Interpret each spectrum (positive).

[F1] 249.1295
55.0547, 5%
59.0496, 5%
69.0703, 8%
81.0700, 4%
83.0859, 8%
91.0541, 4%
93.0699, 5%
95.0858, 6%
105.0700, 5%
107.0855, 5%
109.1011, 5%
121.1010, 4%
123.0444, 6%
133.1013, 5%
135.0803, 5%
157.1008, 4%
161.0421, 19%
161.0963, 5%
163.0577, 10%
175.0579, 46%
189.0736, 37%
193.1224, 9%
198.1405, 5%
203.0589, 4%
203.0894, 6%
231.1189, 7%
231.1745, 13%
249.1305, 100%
Ion formula probably C15H21OS+. Estimated probability 0.77. Retention time: 4.5 min.
Peak assignments: 249.1305: C15H21OS+ precursor; 203.0894: C13H15S+; 198.1405: C15H18+•; 189.0736: C12H13S+; 175.0579: C11H11S+; 163.0577: C10H11S+; 161.0963: C11H13O+; 161.0421: C10H9S+; 157.1008: C12H13+; 135.0803: C9H11O+; 109.1011: C8H13+; 107.0855: C8H11+; 105.0700: C8H9+; 95.0858: C7H11+; 93.0699: C7H9+; 91.0541: C7H7+; 83.0859: C6H11+; 81.0700: C6H9+; 69.0703: C5H9+; 59.0496: C3H7O+; 55.0547: C4H7+

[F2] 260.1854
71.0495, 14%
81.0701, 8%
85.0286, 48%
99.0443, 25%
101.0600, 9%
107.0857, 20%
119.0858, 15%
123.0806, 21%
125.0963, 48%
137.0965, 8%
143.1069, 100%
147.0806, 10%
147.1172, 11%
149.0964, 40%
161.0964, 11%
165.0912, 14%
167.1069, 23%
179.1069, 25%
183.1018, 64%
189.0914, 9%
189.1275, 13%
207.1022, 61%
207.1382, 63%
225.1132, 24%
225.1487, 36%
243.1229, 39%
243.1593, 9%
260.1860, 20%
Ion C13H26NO4+, likely [M+NH4]+ of C13H22O4; structure open. Estimated probability 0.90. Retention time: 2.4 min.
Peak assignments: 260.1860: C13H26NO4+ precursor; 243.1593: C13H23O4+; 225.1487: C13H21O3+; 207.1382: C13H19O2+; 189.1275: C13H17O+; 183.1018: C10H15O3+; 179.1069: C11H15O2+; 167.1069: C10H15O2+; 165.0912: C10H13O2+; 161.0964: C11H13O+; 149.0964: C10H13O+; 147.1172: C11H15+; 147.0806: C10H11O+; 143.1069: C8H15O2+; 137.0965: C9H13O+; 119.0858: C9H11+; 107.0857: C8H11+; 101.0600: C5H9O2+; 99.0443: C5H7O2+; 85.0286: C4H5O2+; 81.0701: C6H9+; 71.0495: C4H7O+

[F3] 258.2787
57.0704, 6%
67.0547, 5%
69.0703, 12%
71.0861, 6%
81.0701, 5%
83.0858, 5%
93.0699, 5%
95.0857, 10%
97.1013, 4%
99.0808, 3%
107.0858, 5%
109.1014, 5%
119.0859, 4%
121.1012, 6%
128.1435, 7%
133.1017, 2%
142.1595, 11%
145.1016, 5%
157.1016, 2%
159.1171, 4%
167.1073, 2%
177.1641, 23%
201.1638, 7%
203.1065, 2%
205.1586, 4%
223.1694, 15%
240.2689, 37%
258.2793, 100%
Ion formula probably C16H36NO+. Estimated probability 0.90. Retention time: 4.3 min.
Peak assignments: 258.2793: C16H36NO+ precursor; 240.2689: C16H34N+; 142.1595: C9H20N+; 128.1435: C8H18N+; 109.1014: C8H13+; 99.0808: C6H11O+; 97.1013: C7H13+; 95.0857: C7H11+; 83.0858: C6H11+; 81.0701: C6H9+; 71.0861: C5H11+; 69.0703: C5H9+; 67.0547: C5H7+; 57.0704: C4H9+

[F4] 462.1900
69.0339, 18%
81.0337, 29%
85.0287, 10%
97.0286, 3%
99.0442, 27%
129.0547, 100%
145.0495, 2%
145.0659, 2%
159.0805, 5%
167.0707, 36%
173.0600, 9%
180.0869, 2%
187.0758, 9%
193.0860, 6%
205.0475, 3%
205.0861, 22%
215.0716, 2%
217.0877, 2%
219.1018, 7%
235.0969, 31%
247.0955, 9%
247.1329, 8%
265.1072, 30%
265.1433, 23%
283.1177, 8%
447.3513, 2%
Fragments with one fitting formula: 85.0287 C4H5O2+, 81.0337 C5H5O+, 69.0339 C4H5O+. Formula candidates: C27H28NO6+, score 0.49. Retention time: 1.6 min.

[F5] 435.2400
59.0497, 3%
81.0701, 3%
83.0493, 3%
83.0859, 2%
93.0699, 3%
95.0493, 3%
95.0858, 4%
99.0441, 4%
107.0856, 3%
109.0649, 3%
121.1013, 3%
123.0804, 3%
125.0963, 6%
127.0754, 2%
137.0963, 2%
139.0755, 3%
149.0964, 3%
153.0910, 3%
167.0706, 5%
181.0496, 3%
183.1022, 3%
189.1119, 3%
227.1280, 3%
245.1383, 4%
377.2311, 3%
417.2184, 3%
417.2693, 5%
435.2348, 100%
Fragments with one fitting formula: 149.0964 C10H13O+, 107.0856 C8H11+, 95.0858 C7H11+, 95.0493 C6H7O+, 93.0699 C7H9+, 83.0859 C6H11+, 81.0701 C6H9+, 59.0497 C3H7O+. Retention time: 3.3 min.

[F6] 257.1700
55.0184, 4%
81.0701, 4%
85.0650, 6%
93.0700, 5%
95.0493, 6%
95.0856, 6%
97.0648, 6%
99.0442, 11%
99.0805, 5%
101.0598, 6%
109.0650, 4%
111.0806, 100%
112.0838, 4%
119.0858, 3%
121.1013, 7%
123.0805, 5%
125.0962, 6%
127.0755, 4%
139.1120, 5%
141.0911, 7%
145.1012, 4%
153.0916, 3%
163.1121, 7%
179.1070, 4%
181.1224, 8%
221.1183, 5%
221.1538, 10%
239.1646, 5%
Fragments with one fitting formula: 139.1120 C9H15O+, 95.0856 C7H11+, 93.0700 C7H9+, 85.0650 C5H9O+. Retention time: 2.3 min.

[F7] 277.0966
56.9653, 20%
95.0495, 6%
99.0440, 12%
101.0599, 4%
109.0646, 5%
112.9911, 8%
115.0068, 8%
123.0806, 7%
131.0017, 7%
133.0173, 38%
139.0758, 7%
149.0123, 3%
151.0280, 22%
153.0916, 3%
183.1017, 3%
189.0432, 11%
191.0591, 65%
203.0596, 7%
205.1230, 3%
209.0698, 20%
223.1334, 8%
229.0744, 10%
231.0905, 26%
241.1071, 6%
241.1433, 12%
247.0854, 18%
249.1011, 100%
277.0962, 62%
Precursor loses CO to 249.1011, CH2O to 247.0854, CH2O2 to 231.0905. Formula candidates: C9H17N4O4S+, score 0.70. Top candidate: [M+H]+ of C9H16N4O4S. Assuming C9H17N4O4S+: main product ions: 249.1011 C8H17N4O3S+, 247.0854 C8H15N4O3S+, 231.0905 C8H15N4O2S+, 229.0744 C8H13N4O2S+, 209.0698 C5H13N4O3S+, 203.0596 C6H11N4O2S+, 191.0591 C5H11N4O2S+, 109.0646 C7H9O+, 99.0440 C5H7O2+, 95.0495 C6H7O+. Retention time: 1.9 min.

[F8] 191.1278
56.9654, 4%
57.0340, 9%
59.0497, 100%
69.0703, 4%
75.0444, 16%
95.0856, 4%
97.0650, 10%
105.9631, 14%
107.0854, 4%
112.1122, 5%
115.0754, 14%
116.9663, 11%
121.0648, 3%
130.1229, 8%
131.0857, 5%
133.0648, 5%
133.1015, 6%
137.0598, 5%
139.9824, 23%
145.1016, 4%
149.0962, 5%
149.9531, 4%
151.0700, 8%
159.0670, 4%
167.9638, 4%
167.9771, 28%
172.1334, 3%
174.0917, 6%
Ion C9H19O4+, likely [M+H]+ of C9H18O4; structure open. Estimated probability 0.79. Retention time: 1.7 min.
Peak assignments: 115.0754: C6H11O2+; 97.0650: C6H9O+; 75.0444: C3H7O2+; 69.0703: C5H9+; 59.0497: C3H7O+; 57.0340: C3H5O+

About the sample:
Source: Homo sapiens
Mass spectrometer: Q Exactive
Sample: material: oral cavity; clinical group: healthy; method: C18 positive ESI, Q Exactive; extract: ethanol-water (9:1)
Title: Amerindians UrbanizationGradient
